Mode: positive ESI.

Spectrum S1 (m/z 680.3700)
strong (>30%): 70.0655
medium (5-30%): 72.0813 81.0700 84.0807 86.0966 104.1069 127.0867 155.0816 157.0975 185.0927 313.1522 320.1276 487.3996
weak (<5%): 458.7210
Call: C33H54N5O8S+; most likely C33H53N5O8S as [M+H]+. No structure assigned. This ion alone may not settle the call. (p = 0.71). Observed at 355 s.
Fragment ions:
  70.0655: C4H8N+
  72.0813: C4H10N+
  81.0700: C6H9+
  84.0807: C5H10N+
  86.0966: C5H12N+
  104.1069: C5H14NO+
  127.0867: C6H11N2O+
  155.0816: C7H11N2O2+
  157.0975: C7H13N2O2+
  185.0927: C8H13N2O3+
  313.1522: C13H21N4O5+
  487.3996: C29H51N4O2+

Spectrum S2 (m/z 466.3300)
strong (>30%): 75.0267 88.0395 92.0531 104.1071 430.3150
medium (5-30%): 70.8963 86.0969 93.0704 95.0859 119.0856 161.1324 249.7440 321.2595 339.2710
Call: Ion formula C23H49NO6P+; adduct and structure open. This scan alone may not settle the call. Observed at 354 s.

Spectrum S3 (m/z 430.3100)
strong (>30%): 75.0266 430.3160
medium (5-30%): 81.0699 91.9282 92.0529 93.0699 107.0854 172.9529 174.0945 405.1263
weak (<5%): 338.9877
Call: Low-mass fragments fit 107.0854 C8H11+, 93.0699 C7H9+, 81.0699 C6H9+. Candidate ion formulas, none certain: C22H44N3O3S+ 0.13. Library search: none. Observed at 355 s.

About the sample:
Organism: Mus musculus
Acquired on: Q Exactive
Study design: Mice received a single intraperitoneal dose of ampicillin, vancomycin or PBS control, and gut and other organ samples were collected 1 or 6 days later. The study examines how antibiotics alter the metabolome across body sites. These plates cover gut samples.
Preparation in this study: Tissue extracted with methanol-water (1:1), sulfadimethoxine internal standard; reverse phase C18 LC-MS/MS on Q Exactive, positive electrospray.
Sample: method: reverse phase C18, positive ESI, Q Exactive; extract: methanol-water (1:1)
Project: ABX 3D Mouse Plates 1-16
Repository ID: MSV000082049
